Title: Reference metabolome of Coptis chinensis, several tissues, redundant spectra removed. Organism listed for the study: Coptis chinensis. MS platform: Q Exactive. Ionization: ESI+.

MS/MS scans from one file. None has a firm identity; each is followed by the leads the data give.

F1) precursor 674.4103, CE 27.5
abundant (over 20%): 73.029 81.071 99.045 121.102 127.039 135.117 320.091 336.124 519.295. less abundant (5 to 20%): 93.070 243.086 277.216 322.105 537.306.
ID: Ion formula probably C34H60NO12+.
Peak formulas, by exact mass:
  73.029: C3H5O2+
  81.071: C6H9+
  93.070: C7H9+
  99.045: C5H7O2+
  121.102: C9H13+
  127.039: C6H7O3+
  135.117: C10H15+
  243.086: C11H15O6+
  277.216: C18H29O2+
  320.091: C19H14NO4+
  322.105: C16H18O7+•
  336.124: C20H18NO4+

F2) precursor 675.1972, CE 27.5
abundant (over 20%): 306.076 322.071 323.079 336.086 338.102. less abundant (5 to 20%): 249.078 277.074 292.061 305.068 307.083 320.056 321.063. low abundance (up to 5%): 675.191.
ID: Possibly a dimer of the ion at 338.102. Formula candidates: C38H31N2O10+, score 0.24. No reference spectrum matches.

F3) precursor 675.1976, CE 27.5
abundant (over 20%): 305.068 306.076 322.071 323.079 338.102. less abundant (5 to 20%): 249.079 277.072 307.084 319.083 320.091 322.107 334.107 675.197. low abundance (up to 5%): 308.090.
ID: Possibly a dimer of the ion at 338.102. Formula candidates: C38H31N2O10+, score 0.52. If right, neutral C38H30N2O10, [M+H]+. If C38H31N2O10+: fragment formulas: 338.102 C19H16NO5+, 334.107 C20H16NO4+, 322.107 C19H16NO4+, 322.071 C18H12NO5+, 320.091 C19H14NO4+, 306.076 C18H12NO4+. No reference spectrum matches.

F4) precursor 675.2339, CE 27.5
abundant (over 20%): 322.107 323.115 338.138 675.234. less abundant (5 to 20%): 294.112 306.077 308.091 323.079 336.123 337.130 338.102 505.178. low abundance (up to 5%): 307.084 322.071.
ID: Formula candidates: C39H35N2O9+, score 0.17. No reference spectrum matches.

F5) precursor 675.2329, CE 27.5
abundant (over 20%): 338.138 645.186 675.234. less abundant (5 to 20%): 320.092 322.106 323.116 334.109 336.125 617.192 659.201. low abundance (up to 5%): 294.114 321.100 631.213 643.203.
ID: Ion formula probably C39H35N2O9+.
Peak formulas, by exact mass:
  294.114: C21H14N2+•
  320.092: C19H14NO4+
  322.106: C16H18O7+•
  323.116: C19H17NO4+•
  334.109: C20H16NO4+
  336.125: C20H18NO4+
  338.138: C20H20NO4+
  617.192: C36H29N2O8+
  645.186: C37H29N2O9+
  659.201: C38H31N2O9+
  675.234: C39H35N2O9+ precursor
Ranked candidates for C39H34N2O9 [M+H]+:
  COc1cc(O)c2c(=O)c3cccc(O)c3n(C)c2c1C=CC1(C)COc2c(ccc3c(=O)c4c(O)cc5c(c4n(C)c23)C=CC(C)(C)O5)O1: 36%
  not listed: 64%

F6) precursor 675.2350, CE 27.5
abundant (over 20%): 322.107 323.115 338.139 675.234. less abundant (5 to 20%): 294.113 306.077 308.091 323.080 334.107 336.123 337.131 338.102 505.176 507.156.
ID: Formula candidates: C27H39N4O16+, score 0.20. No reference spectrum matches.

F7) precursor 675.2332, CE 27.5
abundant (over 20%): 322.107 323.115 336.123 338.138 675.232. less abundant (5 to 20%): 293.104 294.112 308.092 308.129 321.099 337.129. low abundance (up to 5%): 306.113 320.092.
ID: Formula candidates: C39H35N2O9+, score 0.20. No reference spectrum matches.

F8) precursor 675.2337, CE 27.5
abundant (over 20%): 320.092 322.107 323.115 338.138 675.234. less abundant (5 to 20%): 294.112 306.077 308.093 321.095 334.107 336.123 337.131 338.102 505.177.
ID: Formula candidates: C39H35N2O9+, score 0.10. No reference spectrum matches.

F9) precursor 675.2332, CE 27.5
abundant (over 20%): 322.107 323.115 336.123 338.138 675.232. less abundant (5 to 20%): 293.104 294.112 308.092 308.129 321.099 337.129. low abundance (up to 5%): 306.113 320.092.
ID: Formula candidates: C39H35N2O9+, score 0.20. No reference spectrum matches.

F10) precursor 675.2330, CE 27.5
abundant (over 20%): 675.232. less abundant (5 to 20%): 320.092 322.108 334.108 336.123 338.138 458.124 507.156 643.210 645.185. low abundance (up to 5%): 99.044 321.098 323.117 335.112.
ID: Low-mass fragments fit 99.044 C5H7O2+. Formula candidates: C39H35N2O9+, score 0.14. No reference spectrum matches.

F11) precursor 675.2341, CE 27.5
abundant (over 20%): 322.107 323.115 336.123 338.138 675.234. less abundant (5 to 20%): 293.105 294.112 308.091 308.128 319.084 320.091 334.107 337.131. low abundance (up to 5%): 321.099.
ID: Formula candidates: C39H35N2O9+, score 0.18. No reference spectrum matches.

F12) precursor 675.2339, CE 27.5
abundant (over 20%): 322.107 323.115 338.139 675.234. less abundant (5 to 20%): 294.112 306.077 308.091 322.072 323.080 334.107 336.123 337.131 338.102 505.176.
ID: Formula candidates: C39H35N2O9+, score 0.17. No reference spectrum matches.

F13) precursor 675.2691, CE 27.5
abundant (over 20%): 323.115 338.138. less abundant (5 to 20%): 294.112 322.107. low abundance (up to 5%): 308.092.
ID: Possibly a dimer of the ion at 338.138. Formula candidates: C40H39N2O8+, score 0.11. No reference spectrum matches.

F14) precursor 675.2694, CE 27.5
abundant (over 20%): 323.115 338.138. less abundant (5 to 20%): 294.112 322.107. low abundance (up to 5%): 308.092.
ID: Possibly a dimer of the ion at 338.138. Formula candidates: C32H43N4O10S+, score 0.08. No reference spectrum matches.

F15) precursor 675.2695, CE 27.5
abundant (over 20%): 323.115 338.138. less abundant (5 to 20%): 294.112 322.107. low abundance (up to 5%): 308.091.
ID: Possibly a dimer of the ion at 338.138. Formula candidates: C40H39N2O8+, score 0.20. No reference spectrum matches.

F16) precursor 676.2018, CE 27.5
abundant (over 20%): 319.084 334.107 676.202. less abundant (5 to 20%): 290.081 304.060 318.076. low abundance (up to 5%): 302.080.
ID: Formula candidates: C35H34NO13+, score 0.56; C27H38N3O15S+, score 0.12. If C35H34NO13+: assigned ions: 334.107 C20H16NO4+, 318.076 C19H12NO4+, 304.060 C18H10NO4+, 290.081 C18H12NO3+. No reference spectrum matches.

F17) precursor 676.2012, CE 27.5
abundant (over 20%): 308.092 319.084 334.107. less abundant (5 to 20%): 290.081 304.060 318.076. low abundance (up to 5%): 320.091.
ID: Formula candidates: C35H34NO13+, score 0.28. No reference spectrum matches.

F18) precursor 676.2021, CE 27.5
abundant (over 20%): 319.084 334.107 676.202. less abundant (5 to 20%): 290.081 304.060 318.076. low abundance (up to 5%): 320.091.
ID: Formula candidates: C35H34NO13+, score 0.56. If C35H34NO13+: main product ions: 334.107 C20H16NO4+, 318.076 C19H12NO4+, 304.060 C18H10NO4+, 290.081 C18H12NO3+. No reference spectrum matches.

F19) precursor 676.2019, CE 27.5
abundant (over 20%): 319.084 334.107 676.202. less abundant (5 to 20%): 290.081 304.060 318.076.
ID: Formula candidates: C35H34NO13+, score 0.55. If C35H34NO13+: peaks explained: 334.107 C20H16NO4+, 318.076 C19H12NO4+, 304.060 C18H10NO4+, 290.081 C18H12NO3+. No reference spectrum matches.

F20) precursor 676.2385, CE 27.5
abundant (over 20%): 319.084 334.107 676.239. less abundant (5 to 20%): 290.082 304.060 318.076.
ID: Formula candidates: C36H38NO12+, score 0.53. If C36H38NO12+: fragments: 334.107 C20H16NO4+, 318.076 C19H12NO4+, 304.060 C18H10NO4+, 290.082 C18H12NO3+. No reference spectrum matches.

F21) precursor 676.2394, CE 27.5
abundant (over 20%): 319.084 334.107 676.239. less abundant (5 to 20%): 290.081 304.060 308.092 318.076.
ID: Formula candidates: C36H38NO12+, score 0.53. If C36H38NO12+: fragments: 334.107 C20H16NO4+, 318.076 C19H12NO4+, 308.092 C18H14NO4+, 304.060 C18H10NO4+, 290.081 C18H12NO3+. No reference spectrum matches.

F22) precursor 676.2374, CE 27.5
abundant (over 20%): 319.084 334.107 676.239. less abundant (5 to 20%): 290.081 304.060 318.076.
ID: Formula candidates: C36H38NO12+, score 0.12. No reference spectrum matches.

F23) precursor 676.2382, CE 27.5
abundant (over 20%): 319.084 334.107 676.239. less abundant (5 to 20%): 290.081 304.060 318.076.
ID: Formula candidates: C36H38NO12+, score 0.52. If C36H38NO12+: main product ions: 334.107 C20H16NO4+, 318.076 C19H12NO4+, 304.060 C18H10NO4+, 290.081 C18H12NO3+. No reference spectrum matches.

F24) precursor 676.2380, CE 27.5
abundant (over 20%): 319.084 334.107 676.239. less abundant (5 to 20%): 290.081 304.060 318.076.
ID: Formula candidates: C36H38NO12+, score 0.43. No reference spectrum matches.

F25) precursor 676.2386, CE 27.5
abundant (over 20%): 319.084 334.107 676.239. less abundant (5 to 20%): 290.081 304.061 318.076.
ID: Formula candidates: C36H38NO12+, score 0.53. If C36H38NO12+: fragment formulas: 334.107 C20H16NO4+, 318.076 C19H12NO4+, 304.061 C18H10NO4+, 290.081 C18H12NO3+. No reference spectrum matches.

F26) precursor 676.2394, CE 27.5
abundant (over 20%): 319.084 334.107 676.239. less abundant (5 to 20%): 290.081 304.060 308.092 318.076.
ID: Formula candidates: C36H38NO12+, score 0.53. If C36H38NO12+: main product ions: 334.107 C20H16NO4+, 318.076 C19H12NO4+, 308.092 C18H14NO4+, 304.060 C18H10NO4+, 290.081 C18H12NO3+. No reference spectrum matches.

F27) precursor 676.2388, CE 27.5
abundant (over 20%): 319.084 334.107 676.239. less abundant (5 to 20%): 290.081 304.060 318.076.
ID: Formula candidates: C36H38NO12+, score 0.52. If C36H38NO12+: assigned ions: 334.107 C20H16NO4+, 318.076 C19H12NO4+, 304.060 C18H10NO4+, 290.081 C18H12NO3+. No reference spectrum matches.

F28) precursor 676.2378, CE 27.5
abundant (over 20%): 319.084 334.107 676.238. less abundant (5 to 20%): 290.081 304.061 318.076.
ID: Formula candidates: C36H38NO12+, score 0.34. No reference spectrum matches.

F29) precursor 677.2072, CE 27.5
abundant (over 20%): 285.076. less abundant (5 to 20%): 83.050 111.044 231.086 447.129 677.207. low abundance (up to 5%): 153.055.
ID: [M+H]+ of C32H36O16; a weak lead is COc1ccc(-c2cc(=O)c3c(O)cc(OC4OC(COC5OC(C)C(OC(C)=O)C(O)C5OC(C)=O)C(O)C(O)C4O)cc3o2)cc1 or something close to it.
Peak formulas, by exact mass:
  83.050: C5H7O+
  111.044: C6H7O2+
  231.086: C10H15O6+
  285.076: C16H13O5+
  447.129: C22H23O10+
  677.207: C32H37O16+ precursor
